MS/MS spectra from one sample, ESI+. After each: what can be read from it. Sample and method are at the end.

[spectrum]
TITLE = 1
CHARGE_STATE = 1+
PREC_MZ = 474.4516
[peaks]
57.0705 (0.11) <C4H9+>, 62.8922 (0.02), 74.0971 (1.00)
109.9543 (0.02), 217.0950 (0.17), 303.3456 (0.04)
471.0755 (0.03)
-> Ion formula probably C28H60NO4+. Class: Glycerolipids. Eluted at 11.4 min.

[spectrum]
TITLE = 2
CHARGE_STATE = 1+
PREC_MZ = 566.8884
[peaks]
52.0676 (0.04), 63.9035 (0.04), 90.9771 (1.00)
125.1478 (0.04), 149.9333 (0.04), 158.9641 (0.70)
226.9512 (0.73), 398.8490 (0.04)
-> Reads as inorganic or metal-containing ion. Eluted at 12.4 min.

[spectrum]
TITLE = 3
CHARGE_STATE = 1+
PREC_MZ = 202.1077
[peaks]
60.9932 (0.01), 73.0290 (1.00) <C3H5O2+>, 79.0297 (0.05)
84.0813 (0.02), 86.9963 (0.01), 87.0542 (0.01)
92.0502 (0.01), 93.0449 (0.03), 110.9971 (0.01)
112.1298 (0.01), 120.0558 (0.09), 121.0637 (0.03)
130.0864 (0.48) <C6H12NO2+ (C3H4O2 lost)>, 134.0716 (0.02), 156.1021 (0.02)
161.0821 (0.48), 162.0902 (0.02), 163.9411 (0.01)
175.0981 (0.01), 179.0925 (0.03), 182.8371 (0.01)
202.1077 (0.55) <precursor>
-> Composition C9H16NO4+; not identified further. Class: Carboxylic acids and derivatives. A better scan would help confirm this. Eluted at 11.3 min.

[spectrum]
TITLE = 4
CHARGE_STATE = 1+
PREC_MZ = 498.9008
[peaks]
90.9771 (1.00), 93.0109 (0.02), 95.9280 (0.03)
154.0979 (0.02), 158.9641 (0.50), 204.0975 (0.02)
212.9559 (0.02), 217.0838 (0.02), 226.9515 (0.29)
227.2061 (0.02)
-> Reads as salt cluster ion (C7H3O10F6Na6+). Eluted at 12.6 min.

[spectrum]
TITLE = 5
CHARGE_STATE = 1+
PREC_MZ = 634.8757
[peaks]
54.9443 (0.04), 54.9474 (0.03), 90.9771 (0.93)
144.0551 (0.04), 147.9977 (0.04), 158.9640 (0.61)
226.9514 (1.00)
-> Reads as inorganic or metal-containing ion. Eluted at 12.7 min.

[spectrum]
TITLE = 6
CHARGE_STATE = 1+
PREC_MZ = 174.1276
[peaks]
73.0287 (0.13), 84.0816 (0.04) <C5H10N+ (C7H6 lost)>, 102.0916 (0.13)
118.0652 (0.08) <C8H8N+ (C4H8 lost)>, 132.0810 (0.23) <C9H10N+ (C3H6 lost)>, 159.1039 (0.05) <C11H13N+•>
174.1276 (1.00) <precursor>
-> [M+H]+ of C12H15N, probably 2,2,4-Trimethyl-1,2-dihydroquinoline, CC1=CC(C)(C)Nc2ccccc21. Class: Quinolines and derivatives. Eluted at 12.1 min.
Chance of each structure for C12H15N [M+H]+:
2,2,4-Trimethyl-1,2-dihydroquinoline, CC1=CC(C)(C)Nc2ccccc21, p=0.75
none of these, p=0.25

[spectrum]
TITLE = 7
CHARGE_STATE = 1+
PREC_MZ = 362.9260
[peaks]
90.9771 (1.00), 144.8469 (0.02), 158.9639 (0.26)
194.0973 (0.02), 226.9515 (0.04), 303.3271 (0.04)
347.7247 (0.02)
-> Reads as salt cluster ion (C5H5O10Na6+). Eluted at 12.1 min.

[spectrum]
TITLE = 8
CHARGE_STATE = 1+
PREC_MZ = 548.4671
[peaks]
57.0705 (0.07) <C4H9+>, 74.0971 (1.00), 75.9137 (0.04)
109.1018 (0.05) <C8H13+>, 217.1010 (0.16), 217.1281 (0.15)
303.3304 (0.08), 439.3536 (0.06)
-> Ion formula probably C34H62NO4+. Eluted at 10.9 min.

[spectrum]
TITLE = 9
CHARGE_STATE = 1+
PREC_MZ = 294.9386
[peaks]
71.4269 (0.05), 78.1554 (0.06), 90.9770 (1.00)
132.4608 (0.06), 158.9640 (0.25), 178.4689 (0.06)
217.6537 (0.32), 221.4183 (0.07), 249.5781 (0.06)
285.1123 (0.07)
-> Reads as salt cluster ion (C4H4O8Na5+). A better scan would help confirm this. Eluted at 12.3 min.

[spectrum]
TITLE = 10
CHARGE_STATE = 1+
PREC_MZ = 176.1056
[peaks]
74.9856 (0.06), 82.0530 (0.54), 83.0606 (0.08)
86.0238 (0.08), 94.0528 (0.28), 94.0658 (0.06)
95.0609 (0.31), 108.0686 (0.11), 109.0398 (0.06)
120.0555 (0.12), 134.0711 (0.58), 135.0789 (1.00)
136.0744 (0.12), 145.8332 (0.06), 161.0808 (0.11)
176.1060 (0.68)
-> Small ions: 161.0808 C7H13O4+, 134.0711 C7H8N3+, 120.0555 C6H6N3+. Eluted at 11.1 min.

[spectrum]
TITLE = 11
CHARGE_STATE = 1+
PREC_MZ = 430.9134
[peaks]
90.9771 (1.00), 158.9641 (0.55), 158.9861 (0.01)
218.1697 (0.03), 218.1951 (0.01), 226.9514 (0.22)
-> Reads as salt cluster ion (C6H6O12Na7+). Eluted at 12.9 min.

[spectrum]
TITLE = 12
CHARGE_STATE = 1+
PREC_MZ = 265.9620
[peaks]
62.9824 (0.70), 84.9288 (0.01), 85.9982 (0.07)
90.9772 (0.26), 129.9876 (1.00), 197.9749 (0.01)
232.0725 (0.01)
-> Reads as inorganic or metal-containing ion. Eluted at 12.1 min.

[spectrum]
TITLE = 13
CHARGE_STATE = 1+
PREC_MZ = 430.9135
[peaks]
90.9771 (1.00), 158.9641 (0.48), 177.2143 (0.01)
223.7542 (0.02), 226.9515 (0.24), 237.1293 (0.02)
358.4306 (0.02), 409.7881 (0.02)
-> Reads as salt cluster ion (C6H6O12Na7+). Eluted at 12.2 min.

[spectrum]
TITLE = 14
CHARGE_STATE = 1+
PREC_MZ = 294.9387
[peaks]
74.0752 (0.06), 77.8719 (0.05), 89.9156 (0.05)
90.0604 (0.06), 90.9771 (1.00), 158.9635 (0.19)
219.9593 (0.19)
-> Reads as inorganic or metal-containing ion. Eluted at 12.2 min.

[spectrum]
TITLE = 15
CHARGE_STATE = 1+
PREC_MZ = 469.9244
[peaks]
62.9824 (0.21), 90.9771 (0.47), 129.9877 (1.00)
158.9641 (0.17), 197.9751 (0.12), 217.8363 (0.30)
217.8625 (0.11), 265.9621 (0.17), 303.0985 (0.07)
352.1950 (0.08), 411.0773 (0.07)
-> Reads as inorganic or metal-containing ion. Eluted at 12.3 min.

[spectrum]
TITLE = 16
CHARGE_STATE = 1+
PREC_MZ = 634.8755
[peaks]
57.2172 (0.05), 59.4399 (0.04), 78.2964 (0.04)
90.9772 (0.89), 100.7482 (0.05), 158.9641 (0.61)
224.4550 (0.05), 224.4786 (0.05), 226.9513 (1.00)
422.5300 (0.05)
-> Reads as inorganic or metal-containing ion. Eluted at 12.8 min.

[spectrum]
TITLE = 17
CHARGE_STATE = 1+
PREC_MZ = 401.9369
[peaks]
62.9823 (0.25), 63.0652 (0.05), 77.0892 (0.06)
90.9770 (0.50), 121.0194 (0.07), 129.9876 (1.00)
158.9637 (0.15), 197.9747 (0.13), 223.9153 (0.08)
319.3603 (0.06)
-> Reads as inorganic or metal-containing ion. Eluted at 12.5 min.

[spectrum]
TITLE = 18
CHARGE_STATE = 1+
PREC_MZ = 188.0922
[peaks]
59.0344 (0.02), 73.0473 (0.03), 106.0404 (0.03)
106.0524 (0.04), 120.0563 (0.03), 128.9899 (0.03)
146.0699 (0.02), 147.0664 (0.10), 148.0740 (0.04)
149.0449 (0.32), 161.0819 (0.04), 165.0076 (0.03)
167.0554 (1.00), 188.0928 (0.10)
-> Reads as siloxane background ion. Eluted at 11.2 min.

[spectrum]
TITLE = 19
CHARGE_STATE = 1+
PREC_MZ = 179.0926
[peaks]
56.0137 (0.18) <C2H2NO+>, 68.0499 (0.06) <C4H6N+>, 95.0608 (0.25) <C5H7N2+ (C3H4N2O lost)>
97.0397 (0.11) <C4H5N2O+ (C4H6N2 lost)>, 98.9006 (0.03), 110.0720 (0.04) <C5H8N3+ (C3H3NO lost)>
120.0555 (0.06) <C6H6N3+ (C2H5NO lost)>, 137.0822 (1.00) <C6H9N4+ (C2H2O lost)>, 152.0812 (0.05) <C7H10N3O+ (HCN lost)>
179.0929 (0.20) <precursor>
-> Ion C8H11N4O+, likely [M+H]+ of C8H10N4O; structure open. Eluted at 10.9 min.

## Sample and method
Source given for the study: environmental samples
MS platform: Q Exactive HF
Preparation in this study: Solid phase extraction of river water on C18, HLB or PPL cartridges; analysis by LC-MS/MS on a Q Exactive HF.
Extract: PPL solid phase extraction
Material: river water dissolved organic matter
Study: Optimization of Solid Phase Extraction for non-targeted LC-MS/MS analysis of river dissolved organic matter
